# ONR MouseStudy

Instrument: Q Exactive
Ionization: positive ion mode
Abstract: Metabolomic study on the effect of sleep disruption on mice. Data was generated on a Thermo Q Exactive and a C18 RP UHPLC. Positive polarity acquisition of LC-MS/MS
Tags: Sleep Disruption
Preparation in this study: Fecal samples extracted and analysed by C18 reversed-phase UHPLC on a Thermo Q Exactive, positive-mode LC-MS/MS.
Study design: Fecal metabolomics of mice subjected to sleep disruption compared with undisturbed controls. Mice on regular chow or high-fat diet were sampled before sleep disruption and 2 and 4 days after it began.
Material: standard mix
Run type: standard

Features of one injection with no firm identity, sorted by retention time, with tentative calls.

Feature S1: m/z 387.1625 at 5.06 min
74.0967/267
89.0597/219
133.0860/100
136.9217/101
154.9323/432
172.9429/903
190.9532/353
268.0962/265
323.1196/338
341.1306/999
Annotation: Fragments with one fitting formula: 89.0597 C4H9O2+, 74.0967 C4H12N+. Commonly read as 89.0597 (polyethylene glycol unit), though other structures fit.

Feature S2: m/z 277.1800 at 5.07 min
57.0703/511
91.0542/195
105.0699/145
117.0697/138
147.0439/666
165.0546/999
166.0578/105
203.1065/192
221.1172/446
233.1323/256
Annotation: Neutral losses: C4H8 to 221.1172. [M+H]+ of C17H24O3; best candidate, uncertain: 3,5-Di-tert-butyl-4-hydroxycinnamic acid, (E)-, CC(C)(C)c1cc(C=CC(=O)O)cc(C(C)(C)C)c1O. Class: Cinnamic acids and derivatives.
Ranked candidates for C17H24O3 [M+H]+: 3,5-Di-tert-butyl-4-hydroxycinnamic acid, (E)-, CC(C)(C)c1cc(C=CC(=O)O)cc(C(C)(C)C)c1O, p=69%; 6,8-ditert-butyl-2-hydroxy-2,3-dihydrochromen-4-one, CC(C)(C)c1cc2c(c(C(C)(C)C)c1)OC(O)CC2=O, p=4%; something else, p=27%

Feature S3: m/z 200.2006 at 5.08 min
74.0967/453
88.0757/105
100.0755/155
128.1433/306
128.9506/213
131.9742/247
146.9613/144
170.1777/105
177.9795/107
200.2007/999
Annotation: C12H26NO+; most likely C12H25NO as [M+H]+. No structure assigned.

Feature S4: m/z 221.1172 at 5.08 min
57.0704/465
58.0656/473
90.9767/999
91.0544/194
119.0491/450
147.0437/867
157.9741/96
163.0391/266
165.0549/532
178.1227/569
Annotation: Neutral losses: C4H8 to 165.0549. C13H17O3+; most likely C13H16O3 as [M+H]+. No structure assigned. Class: Cinnamic acids and derivatives.
Ranked candidates for C13H16O3 [M+H]+: 3-(4-butoxyphenyl)prop-2-enoic acid, CCCCOc1ccc(C=CC(=O)O)cc1, p=9%; 3-[4-(2-methylpropoxy)phenyl]prop-2-enoic acid, CC(C)COc1ccc(C=CC(=O)O)cc1, p=7%; 3-(3-tert-butyl-4-hydroxyphenyl)prop-2-enoic acid, CC(C)(C)c1cc(C=CC(=O)O)ccc1O, p=3%; something else, p=81%

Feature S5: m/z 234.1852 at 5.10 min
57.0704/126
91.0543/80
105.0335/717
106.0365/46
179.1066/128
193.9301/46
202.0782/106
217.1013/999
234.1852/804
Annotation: Best ion formula, uncertain: C15H24NO+.

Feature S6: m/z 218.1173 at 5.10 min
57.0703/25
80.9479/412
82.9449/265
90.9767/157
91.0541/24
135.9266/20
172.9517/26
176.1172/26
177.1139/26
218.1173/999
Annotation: Reads as inorganic or metal-containing ion. This scan alone may not settle the call.

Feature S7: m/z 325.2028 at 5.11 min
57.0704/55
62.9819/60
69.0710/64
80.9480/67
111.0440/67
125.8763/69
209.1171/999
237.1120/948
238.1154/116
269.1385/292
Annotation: Best ion formula, uncertain: C18H29O5+. This scan alone may not settle the call.

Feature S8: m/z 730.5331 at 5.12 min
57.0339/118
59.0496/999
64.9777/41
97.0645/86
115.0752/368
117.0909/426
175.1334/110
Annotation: Best ion formula, uncertain: C36H76NO13+.
Ranked candidates for C36H72O13 [M+NH4]+: CC(O)COC(C)COC(C)COC(C)COC(C)COC(C)COC(C)COC(C)COC(C)COC(C)COC(C)COCC1CO1 (in silico), p=12%; something else, p=88%

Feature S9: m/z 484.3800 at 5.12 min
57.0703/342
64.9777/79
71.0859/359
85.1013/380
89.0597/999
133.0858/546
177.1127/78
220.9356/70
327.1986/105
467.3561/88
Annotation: Tentatively CCCCCCCCCCOCCOCCOCCOCCOCCOCCOCCO or a related isomer (C24H50O8, [M+NH4]+). Class: Organooxygen compounds.
Ranked candidates for C24H50O8 [M+NH4]+: CCCCCCCCCCOCCOCCOCCOCCOCCOCCOCCO, p=65%; something else, p=35%

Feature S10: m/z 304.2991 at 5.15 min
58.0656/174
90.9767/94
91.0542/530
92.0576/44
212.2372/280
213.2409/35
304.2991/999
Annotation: [M]+ of C21H38N; probably Benzododecinium, CCCCCCCCCCCC[N+](C)(C)Cc1ccccc1 or a near isomer. Class: Benzene and substituted derivatives.
Ranked candidates for C21H38N [M]+: Benzododecinium, CCCCCCCCCCCC[N+](C)(C)Cc1ccccc1, p=81%; something else, p=19%

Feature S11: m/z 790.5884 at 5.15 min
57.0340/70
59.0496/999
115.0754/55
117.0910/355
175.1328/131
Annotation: [M+NH4]+ of C39H80O14, probably CC(O)COC(C)COC(C)COC(C)COC(C)COC(C)COC(C)COC(C)COC(C)COC(C)COC(C)COC(C)COC(C)CO. Class: Organooxygen compounds.
Ranked candidates for C39H80O14 [M+NH4]+: CC(O)COC(C)COC(C)COC(C)COC(C)COC(C)COC(C)COC(C)COC(C)COC(C)COC(C)COC(C)COC(C)CO, p=77%; something else, p=23%

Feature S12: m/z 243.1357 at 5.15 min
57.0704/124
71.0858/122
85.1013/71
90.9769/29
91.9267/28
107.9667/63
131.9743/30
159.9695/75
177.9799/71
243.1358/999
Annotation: Ion formula C14H20NaO2+; adduct and structure open. Another ion of the same compound would help confirm this.

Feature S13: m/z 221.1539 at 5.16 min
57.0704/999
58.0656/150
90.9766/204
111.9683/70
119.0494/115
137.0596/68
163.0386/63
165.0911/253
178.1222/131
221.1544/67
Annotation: Neutral losses: C4H8 to 165.0911. [M+H]+ of C14H20O2, probably 2,6-Di-tert-butyl-1,4-benzoquinone, CC(C)(C)C1=CC(=O)C=C(C(C)(C)C)C1=O.
Ranked candidates for C14H20O2 [M+H]+: 2,6-Di-tert-butyl-1,4-benzoquinone, CC(C)(C)C1=CC(=O)C=C(C(C)(C)C)C1=O, p=82%; CC(C)(C)C1=CC(=O)C(C(C)(C)C)=CC1=O, p=7%; something else, p=11%

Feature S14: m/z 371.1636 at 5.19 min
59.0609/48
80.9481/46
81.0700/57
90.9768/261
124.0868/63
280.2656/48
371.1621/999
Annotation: Reads as metal adduct ion. This scan alone may not settle the call.

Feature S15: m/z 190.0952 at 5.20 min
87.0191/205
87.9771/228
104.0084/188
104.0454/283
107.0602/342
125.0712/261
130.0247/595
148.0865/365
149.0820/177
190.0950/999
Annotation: Fragments with one fitting formula: 148.0865 C8H10N3+, 107.0602 C6H7N2+.
